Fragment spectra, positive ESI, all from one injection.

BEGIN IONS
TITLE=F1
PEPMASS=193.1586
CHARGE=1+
79.0543 5 C6H7+ loss of C7H14O
81.0700 7 C6H9+ loss of C7H12O
83.0492 6 C5H7O+ loss of C8H14
91.0541 6 C7H7+ loss of C6H14O
93.0698 11 C7H9+ loss of C6H12O
95.0501 5 C6H7O+ loss of C7H14
95.0854 11 C7H11+ loss of C6H10O
99.0440 7
105.0698 61 C8H9+ loss of C5H12O
106.0743 6
107.0493 10 C7H7O+ loss of C6H14
107.0855 16 C8H11+ loss of C5H10O
107.9598 14
109.0648 10 C7H9O+ loss of C6H12
109.1011 18 C8H13+ loss of C5H8O
109.9586 8
115.0543 8
119.0856 20 C9H11+ loss of C4H10O
121.1027 9
123.0804 10
133.0649 66
133.1013 24 C10H13+ loss of C3H8O
134.0682 8
134.1046 5
135.0441 22
135.0805 11
135.1169 32 C10H15+ loss of C3H6O
137.0963 12 C9H13O+ loss of C4H8
147.1170 8 C11H15+ loss of C2H6O
149.0979 7
161.0596 100
162.0629 13
163.0391 6
175.1122 7
175.1482 15 C13H19+ loss of H2O
193.1588 25 precursor
END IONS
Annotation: Ion formula C13H21O+; adduct and structure open. (p = 1.00). Eluted at 161 s.

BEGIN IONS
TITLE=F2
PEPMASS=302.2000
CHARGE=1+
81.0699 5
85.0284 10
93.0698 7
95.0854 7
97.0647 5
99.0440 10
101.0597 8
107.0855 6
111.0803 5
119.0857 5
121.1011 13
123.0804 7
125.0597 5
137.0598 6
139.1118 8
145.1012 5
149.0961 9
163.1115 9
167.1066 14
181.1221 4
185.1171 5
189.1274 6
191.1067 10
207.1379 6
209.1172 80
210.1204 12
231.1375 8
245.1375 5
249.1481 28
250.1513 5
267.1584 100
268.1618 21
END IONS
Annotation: Fragments with one fitting formula: 107.0855 C8H11+, 95.0854 C7H11+, 93.0698 C7H9+, 85.0284 C4H5O2+, 81.0699 C6H9+. Eluted at 156 s.

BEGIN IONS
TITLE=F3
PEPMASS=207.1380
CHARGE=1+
55.0183 25 C3H3O+ loss of C10H16O
55.0546 16 C4H7+ loss of C9H12O2
83.0855 14 C6H11+ loss of C7H8O2
84.9597 47
91.0541 21 C7H7+ loss of C6H12O2
93.0334 17 C6H5O+ loss of C7H14O
93.0698 21 C7H9+ loss of C6H10O2
95.0490 14 C6H7O+ loss of C7H12O
97.1011 36 C7H13+ loss of C6H6O2
99.0440 18 C5H7O2+ loss of C8H12
106.0413 28
107.0854 22 C8H11+ loss of C5H8O2
109.0648 12 C7H9O+ loss of C6H10O
119.0857 13 C9H11+ loss of C4H8O2
121.0648 57 C8H9O+ loss of C5H10O
121.1011 14
123.0803 15
125.0596 23 C7H9O2+ loss of C6H10
125.0961 34
133.1011 22 C10H13+ loss of C3H6O2
135.0804 13
137.0962 17 C9H13O+ loss of C4H6O
143.9969 20
145.0284 13
147.1170 13 C11H15+ loss of C2H4O2
149.0598 84 C9H9O2+ loss of C4H10
149.0961 65
151.0754 12 C9H11O2+ loss of C4H8
153.0910 17 C9H13O2+ loss of C4H6
161.0117 13
177.0546 57
181.0860 16
189.1141 15
189.1299 13
191.0702 20
207.1379 100 precursor
END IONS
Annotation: Likely formula C13H18O2 ([M+H]+, ion C13H19O2+). (p = 0.85). Eluted at 159 s.
Candidates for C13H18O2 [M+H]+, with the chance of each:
- 0.09 CC1=CCC2(O1)C(C)=CC(=O)CC2(C)C
- 0.07 3,5,5-trimethyl-4-[(E)-3-oxobut-1-enyl]cyclohex-2-en-1-one, CC(=O)C=CC1C(C)=CC(=O)CC1(C)C
- 0.04 4-Oxo-b-ionone, CC(=O)C=CC1=C(C)C(=O)CCC1(C)C
- 0.80 something else

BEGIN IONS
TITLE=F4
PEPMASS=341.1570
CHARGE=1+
81.0335 7 C5H5O+
99.0440 4 C5H7O2+
109.0284 5 C6H5O2+
140.0468 5
155.0702 5 C8H11O3+ loss of C7H15NaO4
181.0495 95 C9H9O4+ loss of C6H17NaO3
325.0907 6
341.1568 100 precursor
END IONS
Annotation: Ion formula probably C15H26NaO7+. Another ion of the same compound would help confirm this. (p = 0.70). Eluted at 157 s.

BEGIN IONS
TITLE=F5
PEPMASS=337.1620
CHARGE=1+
73.0286 7 C3H5O2+
81.0699 6 C6H9+
93.0698 7 C7H9+
95.0490 9 C6H7O+
95.0854 7 C7H11+
97.0648 6 C6H9O+
99.0440 13 C5H7O2+
107.0855 8 C8H11+
109.0648 10 C7H9O+
111.0804 6 C7H11O+
119.0855 7 C9H11+
121.1012 10
123.0439 8 C7H7O2+
123.0805 10
125.0961 9
135.0804 7
139.0762 6 C8H11O2+ loss of C10H14O4
149.0960 7
151.0756 6 C9H11O2+ loss of C9H14O4
158.9963 6
163.1115 9 C11H15O+ loss of C7H10O5
164.0705 16
167.0702 11 C9H11O3+ loss of C9H14O3
181.0495 8 C9H9O4+ loss of C9H16O2
182.0838 12
231.0775 11
240.0827 40
245.1379 17 C12H21O5+ loss of C6H4O
267.0876 11 C13H15O6+ loss of C5H10
288.0926 8
297.0982 20
301.1652 15
319.1576 6
321.1364 6
321.1737 7
337.1669 100 precursor
END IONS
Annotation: Ion formula probably C18H25O6+. This spectrum alone may not be enough to confirm it. (p = 0.64). Eluted at 155 s.

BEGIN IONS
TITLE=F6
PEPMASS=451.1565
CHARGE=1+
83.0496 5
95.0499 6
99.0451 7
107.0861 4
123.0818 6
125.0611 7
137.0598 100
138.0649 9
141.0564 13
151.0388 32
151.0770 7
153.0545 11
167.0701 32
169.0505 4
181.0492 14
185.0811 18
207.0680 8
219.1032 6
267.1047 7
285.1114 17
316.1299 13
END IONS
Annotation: Fragments with one fitting formula: 99.0451 C5H7O2+. Eluted at 156 s.

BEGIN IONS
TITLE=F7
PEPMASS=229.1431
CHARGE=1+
55.0547 28 C4H7+ loss of C8H14O4
57.0339 14 C3H5O+ loss of C9H16O3
67.0545 66 C5H7+ loss of C7H14O4
69.0338 7 C4H5O+ loss of C8H16O3
69.0701 14 C5H9+ loss of C7H12O4
71.0493 8 C4H7O+ loss of C8H14O3
79.0543 10 C6H7+ loss of C6H14O4
81.0699 17 C6H9+ loss of C6H12O4
83.0855 32 C6H11+ loss of C6H10O4
85.0648 7 C5H9O+ loss of C7H12O3
93.0698 14 C7H9+ loss of C5H12O4
95.0854 13 C7H11+ loss of C5H10O4
97.1011 68 C7H13+ loss of C5H8O4
98.1045 6
107.0855 24 C8H11+ loss of C4H10O4
109.1012 100 C8H13+ loss of C4H8O4
110.1044 13
111.0803 9 C7H11O+ loss of C5H10O3
119.0855 12 C9H11+ loss of C3H10O4
121.1012 7
125.0962 81
126.0994 8
135.0805 10
137.0961 8 C9H13O+ loss of C3H8O3
139.1119 6 C9H15O+ loss of C3H6O3
143.1068 6 C8H15O2+ loss of C4H6O2
153.0911 10 C9H13O2+ loss of C3H8O2
155.1067 14 C9H15O2+ loss of C3H6O2
171.0327 9
171.1017 11 C9H15O3+ loss of C3H6O
173.1172 30 C9H17O3+ loss of C3H4O
189.0434 8
189.1121 59 C9H17O4+ loss of C3H4
208.0853 8
227.0588 56
229.1430 40 precursor
END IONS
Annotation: Likely formula C12H20O4 ([M+H]+, ion C12H21O4+). (p = 0.89). Eluted at 157 s.
Candidates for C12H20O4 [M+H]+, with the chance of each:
- 0.20 1,5-dioxacyclotetradecane-6,14-dione, O=C1CCCCCCCC(=O)OCCCO1
- 0.12 2-methyl-1,4-dioxacyclotridecane-5,13-dione, CC1COC(=O)CCCCCCCC(=O)O1
- 0.68 something else

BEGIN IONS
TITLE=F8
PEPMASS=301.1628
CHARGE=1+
81.0699 13 C6H9+
85.0284 42 C4H5O2+
93.0698 16 C7H9+
95.0854 12 C7H11+
97.0648 24 C6H9O+
97.1011 11 C7H13+
99.0440 40 C5H7O2+
101.0597 11 C5H9O2+
107.0856 13 C8H11+ loss of C7H14O6
119.0855 12 C9H11+ loss of C6H14O6
121.1011 41
123.0803 12
125.0598 19 C7H9O2+ loss of C8H16O4
125.0961 19
135.1169 14 C10H15+ loss of C5H10O6
137.0599 14 C8H9O2+ loss of C7H16O4
139.1117 20 C9H15O+ loss of C6H10O5
145.1012 15 C11H13+ loss of C4H12O6
149.0961 12
163.1115 28 C11H15O+ loss of C4H10O5
167.1066 11 C10H15O2+ loss of C5H10O4
181.0497 11
183.1016 25 C10H15O3+ loss of C5H10O3
189.1145 13
191.1066 14 C12H15O2+ loss of C3H10O4
207.1015 29 C12H15O3+ loss of C3H10O3
209.1172 80 C12H17O3+ loss of C3H8O3
227.1274 12 C12H19O4+ loss of C3H6O2
231.1378 12
245.0694 18
245.1378 29 C12H21O5+ loss of C3H4O
249.1480 35
263.0798 11
265.1470 11
267.1584 100
301.1635 19 precursor
END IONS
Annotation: Ion formula C15H25O6+; adduct and structure open. This scan alone may not settle the call. (p = 0.90). Eluted at 158 s.

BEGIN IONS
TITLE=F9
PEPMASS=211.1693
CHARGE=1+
55.0547 5 C4H7+ loss of C9H16O2
67.0545 8 C5H7+ loss of C8H16O2
69.0337 6 C4H5O+ loss of C9H18O
69.0701 14 C5H9+ loss of C8H14O2
71.0493 4 C4H7O+ loss of C9H16O
81.0699 15 C6H9+ loss of C7H14O2
83.0492 13 C5H7O+ loss of C8H16O
83.0856 9 C6H11+ loss of C7H12O2
85.0648 6 C5H9O+ loss of C8H14O
93.0698 9 C7H9+ loss of C6H14O2
95.0854 33 C7H11+ loss of C6H12O2
99.0439 5 C5H7O2+ loss of C8H16
99.0804 6 C6H11O+ loss of C7H12O
105.0699 7 C8H9+ loss of C5H14O2
107.0855 21 C8H11+ loss of C5H12O2
109.0648 13 C7H9O+ loss of C6H14O
109.1012 100 C8H13+ loss of C5H10O2
110.1045 10
111.0803 6 C7H11O+ loss of C6H12O
119.0856 27
121.1012 14
123.0804 16
123.1167 11 C9H15+ loss of C4H8O2
133.1012 22 C10H13+ loss of C3H10O2
135.1169 82 C10H15+ loss of C3H8O2
136.1203 10
137.0962 25 C9H13O+ loss of C4H10O
149.1325 7 C11H17+ loss of C2H6O2
151.1118 12 C10H15O+ loss of C3H8O
151.1481 15 C11H19+ loss of C2H4O2
153.0910 5 C9H13O2+ loss of C4H10
167.0702 6
175.1481 31 C13H19+ loss of 2 H2O
176.1516 5
193.1588 24 C13H21O+ loss of H2O
194.1624 4
END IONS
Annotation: Likely formula C13H22O2 ([M+H]+, ion C13H23O2+). (p = 0.83). Eluted at 160 s.

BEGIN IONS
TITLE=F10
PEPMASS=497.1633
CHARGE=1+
107.0491 100 C7H7O+
108.0524 13
133.0648 18 C9H9O+
147.0804 9 C10H11O+
161.0959 5 C11H13O+
187.1117 19 C13H15O+
188.1151 6
281.1528 10
282.1562 5
497.1632 19 precursor
END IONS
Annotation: Likely formula C21H30O12 ([M+Na]+, ion C21H30NaO12+). This scan alone may not settle the call. (p = 0.92). Eluted at 161 s.

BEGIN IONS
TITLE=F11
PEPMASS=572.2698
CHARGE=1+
131.0492 4 C9H7O+
151.0754 4 C9H11O2+
161.0596 7 C10H9O2+
163.0753 20 C10H11O2+
167.0702 100 C9H11O3+
168.0735 11
179.0702 4 C10H11O3+
181.0858 10 C10H13O3+
193.0860 25 C11H13O3+
233.1169 5 C14H17O3+
355.1537 10
387.1800 7
405.1906 17 C22H29O7+ loss of C5H13NO5
406.1938 5
END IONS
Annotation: [M+NH4]+ of C27H38O12; a weak lead is Ssioriside, COc1cc(CC(CO)C(COC2OCC(O)C(O)C2O)Cc2cc(OC)c(O)c(OC)c2)cc(OC)c1O or something close to it. Likely class: Lignan glycosides. (p = 0.69). Eluted at 155 s.
Candidates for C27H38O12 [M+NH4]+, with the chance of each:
- 0.69 Ssioriside, COc1cc(CC(CO)C(COC2OCC(O)C(O)C2O)Cc2cc(OC)c(O)c(OC)c2)cc(OC)c1O
- 0.31 something else

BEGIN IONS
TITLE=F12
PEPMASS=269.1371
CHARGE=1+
81.0699 11 C6H9+ loss of C8H12O5
83.0491 7 C5H7O+ loss of C9H14O4
93.0699 12 C7H9+ loss of C7H12O5
95.0855 10 C7H11+ loss of C7H10O5
97.0647 12 C6H9O+ loss of C8H12O4
99.0440 13 C5H7O2+ loss of C9H14O3
101.0597 26 C5H9O2+ loss of C9H12O3
107.0854 10 C8H11+ loss of C6H10O5
109.0648 7 C7H9O+ loss of C7H12O4
111.0804 12 C7H11O+ loss of C7H10O4
113.0595 8 C6H9O2+ loss of C8H12O3
121.1012 15
123.0805 12
125.0597 100 C7H9O2+ loss of C7H12O3
125.0962 13
126.0631 8
127.0753 22 C7H11O2+ loss of C7H10O3
129.0547 9 C6H9O3+ loss of C8H12O2
131.0856 13 C10H11+ loss of C4H10O5
139.0754 16 C8H11O2+ loss of C6H10O3
149.0961 35
169.0861 8 C9H13O3+ loss of C5H8O2
191.1069 7 C12H15O2+ loss of C2H6O3
205.1224 11 C13H17O2+ loss of CH2O2 + H2O
209.1172 57 C12H17O3+ loss of C2H4O2
210.1206 17
213.1120 29 C11H17O4+ loss of C3H4O
215.1065 9 C14H15O2+ loss of 3 H2O
227.0586 8
233.1170 12 C14H17O3+ loss of 2 H2O
245.0691 19
246.0726 8
251.1272 38 C14H19O4+ loss of H2O
253.1429 10
263.0795 9
269.1361 79 precursor
END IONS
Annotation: Ion formula probably C14H21O5+. (p = 0.80). Eluted at 158 s.

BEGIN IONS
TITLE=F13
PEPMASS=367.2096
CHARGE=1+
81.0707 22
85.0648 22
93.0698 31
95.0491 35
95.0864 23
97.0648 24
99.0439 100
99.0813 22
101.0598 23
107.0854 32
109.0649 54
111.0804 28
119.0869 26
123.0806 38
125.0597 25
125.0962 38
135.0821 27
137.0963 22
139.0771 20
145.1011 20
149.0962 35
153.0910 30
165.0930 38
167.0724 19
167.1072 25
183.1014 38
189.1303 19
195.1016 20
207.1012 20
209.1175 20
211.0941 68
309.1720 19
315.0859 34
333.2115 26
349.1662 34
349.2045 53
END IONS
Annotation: Fragments with one fitting formula: 145.1011 C11H13+, 107.0854 C8H11+, 99.0813 C6H11O+, 95.0864 C7H11+, 93.0698 C7H9+, 81.0707 C6H9+. Eluted at 159 s.

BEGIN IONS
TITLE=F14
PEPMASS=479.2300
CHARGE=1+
107.0491 100 C7H7O+
108.0524 8
131.0492 8 C9H7O+
133.0648 20 C9H9O+
145.0648 5 C10H9O+
147.0804 10 C10H11O+
149.0597 9 C9H9O2+
157.0647 6 C11H9O+
161.0959 5 C11H13O+
173.0597 7 C11H9O2+
187.1117 22 C13H15O+
281.1527 6 C19H21O2+ loss of C6H14O7
END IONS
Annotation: [M+H]+ of C25H34O9; a weak lead is OCC1OC(OC(CCc2ccc(O)cc2)CC(O)CCc2ccc(O)cc2)C(O)C(O)C1O or something close to it. (p = 0.59). Eluted at 162 s.
Candidates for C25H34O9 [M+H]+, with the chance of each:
- 0.59 OCC1OC(OC(CCc2ccc(O)cc2)CC(O)CCc2ccc(O)cc2)C(O)C(O)C1O
- 0.05 OCC1OC(OC(CCCCc2ccc(O)c(O)c2)CCc2ccc(O)cc2)C(O)C(O)C1O
- 0.36 something else

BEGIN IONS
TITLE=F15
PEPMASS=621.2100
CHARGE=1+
95.0498 5 C6H7O+
123.0455 5
137.0613 14
165.0559 6 C9H9O3+
167.0721 13
181.0494 100 C9H9O4+
181.1241 6
182.0551 5
197.0815 25 C10H13O4+
205.0877 5
207.1037 4
220.0342 42
227.1304 9
291.1228 5 C16H19O5+
331.1169 18
353.1995 4
365.0872 11
447.3575 4
621.2144 96 precursor
END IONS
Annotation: Likely formula C28H38O14 ([M+Na]+, ion C28H38NaO14+). This scan alone may not settle the call. (p = 0.87). Eluted at 157 s.

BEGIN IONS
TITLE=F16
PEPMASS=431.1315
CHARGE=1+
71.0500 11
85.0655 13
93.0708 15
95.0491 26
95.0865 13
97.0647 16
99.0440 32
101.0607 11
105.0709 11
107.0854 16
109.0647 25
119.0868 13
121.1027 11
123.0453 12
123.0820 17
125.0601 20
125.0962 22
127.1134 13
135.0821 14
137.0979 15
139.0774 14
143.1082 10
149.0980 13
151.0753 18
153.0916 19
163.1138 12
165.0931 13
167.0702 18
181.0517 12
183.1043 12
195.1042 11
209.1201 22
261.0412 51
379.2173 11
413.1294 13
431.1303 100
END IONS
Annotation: Fragments with one fitting formula: 107.0854 C8H11+, 105.0709 C8H9+, 101.0607 C5H9O2+, 95.0865 C7H11+, 93.0708 C7H9+, 71.0500 C4H7O+. Eluted at 160 s.

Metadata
Sample origin: Homo sapiens
Instrument: Q Exactive
Preparation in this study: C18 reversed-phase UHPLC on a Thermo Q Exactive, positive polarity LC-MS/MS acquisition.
Method: C18 RP-UHPLC, positive mode, Q Exactive
Material: feces
Dataset: ONR HumanStudy
